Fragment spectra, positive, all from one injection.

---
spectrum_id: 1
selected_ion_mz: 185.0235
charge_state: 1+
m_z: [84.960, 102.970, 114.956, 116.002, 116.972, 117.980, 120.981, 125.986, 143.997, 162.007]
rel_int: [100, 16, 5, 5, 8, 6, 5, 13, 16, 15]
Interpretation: Probably not a sample metabolite as such: calcium adduct ion, CaC5H9N2O3+. (p = 0.93). Elutes at 6.6 min.

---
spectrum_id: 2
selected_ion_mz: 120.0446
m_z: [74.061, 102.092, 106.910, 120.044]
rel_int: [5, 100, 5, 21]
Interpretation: Ion formula probably C7H6NO+. Elutes at 6.5 min.

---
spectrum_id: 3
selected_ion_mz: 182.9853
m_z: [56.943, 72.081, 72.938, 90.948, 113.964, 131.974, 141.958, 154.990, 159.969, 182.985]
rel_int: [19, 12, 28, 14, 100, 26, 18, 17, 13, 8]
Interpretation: Likely inorganic or metal-containing ion. (p = 0.80). Elutes at 6.7 min.

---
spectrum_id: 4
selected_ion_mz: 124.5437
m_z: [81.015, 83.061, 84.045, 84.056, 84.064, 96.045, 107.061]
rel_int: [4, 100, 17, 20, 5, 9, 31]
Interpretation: No annotation. Elutes at 6.7 min.

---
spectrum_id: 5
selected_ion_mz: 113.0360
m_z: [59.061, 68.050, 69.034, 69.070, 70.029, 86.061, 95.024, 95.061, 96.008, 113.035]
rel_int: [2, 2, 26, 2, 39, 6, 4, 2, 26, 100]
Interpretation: Tentatively Uracil, O=c1cc[nH]c(=O)[nH]1 (C4H4N2O2, [M+H]+). (p = 0.52). Elutes at 6.8 min.
Ranked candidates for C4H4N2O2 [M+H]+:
Uracil, O=c1cc[nH]c(=O)[nH]1, p=52%
none of these, p=48%
Assigned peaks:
113.035: C4H5N2O2+ (precursor)
96.008: C4H2NO2+ loss of NH3
95.024: C4H3N2O+ loss of H2O
70.029: C3H4NO+ loss of HNCO

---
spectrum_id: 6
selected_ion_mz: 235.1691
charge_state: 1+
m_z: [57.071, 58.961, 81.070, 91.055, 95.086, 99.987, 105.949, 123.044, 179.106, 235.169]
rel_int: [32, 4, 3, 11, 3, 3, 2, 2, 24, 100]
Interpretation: [M+H]+ of C15H22O2; a weak lead is 3,5-Ditert-butyl-4-hydroxybenzaldehyde, CC(C)(C)c1cc(C=O)cc(C(C)(C)C)c1O or something close to it. (p = 0.56). Elutes at 6.6 min.
Ranked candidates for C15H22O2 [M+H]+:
3,5-Ditert-butyl-4-hydroxybenzaldehyde, CC(C)(C)c1cc(C=O)cc(C(C)(C)C)c1O, p=44%
3,5-Di-tert-butylsalicylaldehyde, CC(C)(C)c1cc(C=O)c(O)c(C(C)(C)C)c1, p=6%
none of these, p=50%
Assigned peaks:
235.169: C15H23O2+ (precursor)
179.106: C11H15O2+ loss of C4H8
123.044: C7H7O2+
95.086: C7H11+
91.055: C7H7+
81.070: C6H9+
57.071: C4H9+

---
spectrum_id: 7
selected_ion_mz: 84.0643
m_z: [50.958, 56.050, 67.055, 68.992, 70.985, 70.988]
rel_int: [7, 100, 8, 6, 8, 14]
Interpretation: Unknown. Elutes at 6.9 min.

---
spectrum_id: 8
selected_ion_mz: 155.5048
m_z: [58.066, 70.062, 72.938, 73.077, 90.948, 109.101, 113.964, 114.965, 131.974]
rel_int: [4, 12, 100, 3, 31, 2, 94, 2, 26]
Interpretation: Likely inorganic or metal-containing ion. (p = 0.80). Elutes at 6.8 min.

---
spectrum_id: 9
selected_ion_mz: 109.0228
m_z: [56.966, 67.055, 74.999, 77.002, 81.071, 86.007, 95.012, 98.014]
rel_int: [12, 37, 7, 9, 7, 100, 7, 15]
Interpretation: No confident match or formula. Elutes at 6.8 min.

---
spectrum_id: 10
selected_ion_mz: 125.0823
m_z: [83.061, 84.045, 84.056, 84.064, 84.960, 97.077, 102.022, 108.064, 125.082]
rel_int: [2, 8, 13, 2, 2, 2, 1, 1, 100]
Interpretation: By mass alone: 97.077 C5H9N2+, 84.045 C4H6NO+, 83.061 C4H7N2+. Elutes at 6.8 min.

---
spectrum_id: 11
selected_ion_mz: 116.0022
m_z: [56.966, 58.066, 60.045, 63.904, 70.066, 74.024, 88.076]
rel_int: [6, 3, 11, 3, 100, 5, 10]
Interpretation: No confident match or formula. Elutes at 6.8 min.

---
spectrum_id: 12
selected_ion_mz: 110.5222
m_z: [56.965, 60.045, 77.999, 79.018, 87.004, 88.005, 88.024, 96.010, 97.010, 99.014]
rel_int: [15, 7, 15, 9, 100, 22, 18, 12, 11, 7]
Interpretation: Not annotated. Elutes at 6.4 min.

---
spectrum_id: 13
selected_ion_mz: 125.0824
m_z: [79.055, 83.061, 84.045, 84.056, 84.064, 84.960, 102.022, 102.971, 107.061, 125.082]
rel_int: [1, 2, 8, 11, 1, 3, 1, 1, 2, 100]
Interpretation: By mass alone: 84.045 C4H6NO+, 83.061 C4H7N2+, 79.055 C6H7+. Elutes at 6.6 min.

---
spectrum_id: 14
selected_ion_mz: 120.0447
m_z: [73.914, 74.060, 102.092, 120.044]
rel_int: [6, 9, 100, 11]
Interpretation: Ion formula probably C7H6NO+. Elutes at 6.9 min.

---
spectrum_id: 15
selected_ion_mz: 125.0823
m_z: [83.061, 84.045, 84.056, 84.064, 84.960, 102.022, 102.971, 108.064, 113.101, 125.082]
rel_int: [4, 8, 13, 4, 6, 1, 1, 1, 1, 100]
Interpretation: By mass alone: 84.045 C4H6NO+, 83.061 C4H7N2+. Elutes at 6.4 min.

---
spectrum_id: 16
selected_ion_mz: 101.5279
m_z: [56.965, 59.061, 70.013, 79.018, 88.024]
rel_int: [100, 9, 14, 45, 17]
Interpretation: Unassigned. Elutes at 6.9 min.

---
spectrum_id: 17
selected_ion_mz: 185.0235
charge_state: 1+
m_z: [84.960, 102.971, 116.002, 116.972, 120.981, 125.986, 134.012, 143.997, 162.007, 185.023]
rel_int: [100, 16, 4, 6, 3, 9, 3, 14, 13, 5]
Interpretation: Probably not a sample metabolite as such: calcium adduct ion, CaC5H9N2O3+. (p = 0.93). Elutes at 6.4 min.

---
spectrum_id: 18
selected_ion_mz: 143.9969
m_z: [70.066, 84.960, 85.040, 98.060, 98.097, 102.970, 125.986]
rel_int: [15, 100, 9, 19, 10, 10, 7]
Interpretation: Unassigned. Elutes at 6.4 min.

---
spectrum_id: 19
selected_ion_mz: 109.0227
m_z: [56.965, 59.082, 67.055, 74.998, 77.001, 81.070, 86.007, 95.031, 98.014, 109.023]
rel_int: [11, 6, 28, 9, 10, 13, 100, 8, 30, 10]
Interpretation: No confident match or formula. Elutes at 6.5 min.

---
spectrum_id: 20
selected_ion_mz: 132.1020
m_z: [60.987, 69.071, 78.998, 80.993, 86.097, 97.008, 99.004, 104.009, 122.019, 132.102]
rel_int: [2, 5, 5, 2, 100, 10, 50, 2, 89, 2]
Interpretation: C6H14NO2+; most likely C6H13NO2 as [M+H]+. No structure assigned. Some main peaks are unassigned, so the spectrum may be mixed. Elutes at 6.6 min.

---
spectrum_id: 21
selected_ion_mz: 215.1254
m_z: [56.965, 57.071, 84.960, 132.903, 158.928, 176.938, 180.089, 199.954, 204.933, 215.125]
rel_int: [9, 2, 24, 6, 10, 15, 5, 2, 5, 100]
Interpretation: Likely inorganic or metal-containing ion. (p = 0.80). Elutes at 6.5 min.

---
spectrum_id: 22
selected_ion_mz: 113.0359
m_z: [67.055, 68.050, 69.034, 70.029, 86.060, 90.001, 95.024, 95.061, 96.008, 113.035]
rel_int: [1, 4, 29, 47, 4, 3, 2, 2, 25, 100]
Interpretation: Tentatively Uracil, O=c1cc[nH]c(=O)[nH]1 (C4H4N2O2, [M+H]+). (p = 0.52). Elutes at 6.4 min.
Ranked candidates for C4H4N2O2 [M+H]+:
Uracil, O=c1cc[nH]c(=O)[nH]1, p=52%
none of these, p=48%
Assigned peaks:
113.035: C4H5N2O2+ (precursor)
96.008: C4H2NO2+ loss of NH3
95.024: C4H3N2O+ loss of H2O
70.029: C3H4NO+ loss of HNCO

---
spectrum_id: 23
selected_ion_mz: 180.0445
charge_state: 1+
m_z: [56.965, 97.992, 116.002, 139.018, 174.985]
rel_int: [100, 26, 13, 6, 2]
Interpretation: Probably not a sample metabolite as such: calcium adduct ion, CaC6H10N3O+. (p = 0.59). Elutes at 6.6 min.

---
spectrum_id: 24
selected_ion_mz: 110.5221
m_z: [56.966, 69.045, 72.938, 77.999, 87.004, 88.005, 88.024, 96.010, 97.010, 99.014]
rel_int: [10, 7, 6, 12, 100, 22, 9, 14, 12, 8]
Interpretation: Unknown. Elutes at 7.0 min.

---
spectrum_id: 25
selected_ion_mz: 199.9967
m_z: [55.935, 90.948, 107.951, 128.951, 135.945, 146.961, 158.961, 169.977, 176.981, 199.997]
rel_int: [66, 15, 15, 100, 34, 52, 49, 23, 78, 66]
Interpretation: Likely inorganic or metal-containing ion. (p = 0.80). Elutes at 6.4 min.

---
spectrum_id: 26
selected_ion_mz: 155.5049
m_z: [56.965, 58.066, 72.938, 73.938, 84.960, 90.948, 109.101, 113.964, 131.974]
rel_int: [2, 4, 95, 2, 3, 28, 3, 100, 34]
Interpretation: Likely inorganic or metal-containing ion. (p = 0.80). Elutes at 6.6 min.

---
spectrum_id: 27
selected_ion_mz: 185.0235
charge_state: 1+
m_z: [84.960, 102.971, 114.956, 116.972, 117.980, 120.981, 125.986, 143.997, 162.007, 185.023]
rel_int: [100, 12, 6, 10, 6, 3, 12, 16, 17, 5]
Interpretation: Probably not a sample metabolite as such: calcium adduct ion, CaC5H9N2O3+. (p = 0.93). Elutes at 6.9 min.

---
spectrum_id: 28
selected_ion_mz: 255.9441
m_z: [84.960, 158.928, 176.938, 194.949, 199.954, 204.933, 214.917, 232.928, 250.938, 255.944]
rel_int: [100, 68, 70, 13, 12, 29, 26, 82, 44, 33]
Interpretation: Likely inorganic or metal-containing ion. (p = 0.80). Elutes at 6.7 min.

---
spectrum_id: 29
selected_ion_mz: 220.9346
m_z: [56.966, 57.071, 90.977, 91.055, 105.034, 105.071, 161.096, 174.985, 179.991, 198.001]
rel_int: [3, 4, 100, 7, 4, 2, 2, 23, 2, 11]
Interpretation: Likely inorganic or metal-containing ion. A better scan would help confirm this. (p = 0.78). Elutes at 6.7 min.

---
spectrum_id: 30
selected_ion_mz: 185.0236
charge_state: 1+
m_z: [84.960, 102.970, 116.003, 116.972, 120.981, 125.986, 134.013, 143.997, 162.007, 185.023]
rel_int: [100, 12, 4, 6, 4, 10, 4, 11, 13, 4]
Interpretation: Probably not a sample metabolite as such: calcium adduct ion, CaC5H9N2O3+. (p = 0.93). Elutes at 6.8 min.

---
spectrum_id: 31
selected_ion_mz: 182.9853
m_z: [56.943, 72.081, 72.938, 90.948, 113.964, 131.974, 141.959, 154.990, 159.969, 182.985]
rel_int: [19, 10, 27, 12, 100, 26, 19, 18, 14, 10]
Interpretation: Likely inorganic or metal-containing ion. (p = 0.80). Elutes at 6.9 min.

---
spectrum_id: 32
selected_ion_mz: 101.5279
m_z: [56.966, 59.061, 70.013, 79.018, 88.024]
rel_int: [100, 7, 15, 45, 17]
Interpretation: Unassigned. Elutes at 6.7 min.

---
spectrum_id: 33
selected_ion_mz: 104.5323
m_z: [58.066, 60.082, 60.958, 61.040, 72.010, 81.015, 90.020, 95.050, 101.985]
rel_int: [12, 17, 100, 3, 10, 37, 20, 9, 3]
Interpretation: No confident match or formula. Elutes at 6.8 min.

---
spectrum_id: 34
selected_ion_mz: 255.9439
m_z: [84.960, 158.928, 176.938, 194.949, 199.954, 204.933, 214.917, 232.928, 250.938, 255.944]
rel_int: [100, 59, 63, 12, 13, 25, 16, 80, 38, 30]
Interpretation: Likely inorganic or metal-containing ion. (p = 0.80). Elutes at 6.5 min.

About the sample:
Instrument: Q Exactive Plus
Sample: state: AL; setting: city: Vestavia Hills; material: backyard soil; method: C18 reverse phase, positive mode, Q Exactive Plus; extract: methanol/dichloromethane/ethyl acetate/acetonitrile 1:1:1:1
Dataset: Universtiy of Oklahoma USA soils 2019
Keywords: soil, citizen science
